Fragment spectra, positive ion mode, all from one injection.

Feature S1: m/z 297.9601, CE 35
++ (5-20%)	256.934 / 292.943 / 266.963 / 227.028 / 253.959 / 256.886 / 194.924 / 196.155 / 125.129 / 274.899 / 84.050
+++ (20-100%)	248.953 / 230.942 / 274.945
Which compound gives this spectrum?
Reads as inorganic or metal-containing ion. The spectrum may be mixed. Retention 18.7 min.

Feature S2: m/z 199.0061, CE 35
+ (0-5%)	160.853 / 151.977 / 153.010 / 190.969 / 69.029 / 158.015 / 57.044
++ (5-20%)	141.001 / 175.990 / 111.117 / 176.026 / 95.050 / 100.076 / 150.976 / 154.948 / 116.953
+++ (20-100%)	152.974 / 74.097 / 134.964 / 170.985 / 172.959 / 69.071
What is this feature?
Fragments with one fitting formula: 95.050 C6H7O+. The spectrum may be mixed. Retention 18.8 min.

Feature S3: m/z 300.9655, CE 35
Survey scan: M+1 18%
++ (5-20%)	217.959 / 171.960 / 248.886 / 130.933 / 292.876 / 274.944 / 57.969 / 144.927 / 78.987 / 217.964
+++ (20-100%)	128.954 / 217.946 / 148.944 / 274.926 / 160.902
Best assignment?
Reads as inorganic or metal-containing ion. Retention 18.9 min.

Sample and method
Mass spectrometer: Q Exactive
Study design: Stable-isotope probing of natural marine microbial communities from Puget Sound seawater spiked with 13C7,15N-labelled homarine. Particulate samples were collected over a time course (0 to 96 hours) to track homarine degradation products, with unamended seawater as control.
Latitude and longitude as deposited: 48.15 N, 123.01 W
Time: 12 hours
Treatment: 13C7,15N-labelled homarine
Material: marine particulate matter on filter
Method: HILIC positive mode DDA
Dose: 90 nM
Setting: Puget Sound seawater, 8 m depth, summer
Project: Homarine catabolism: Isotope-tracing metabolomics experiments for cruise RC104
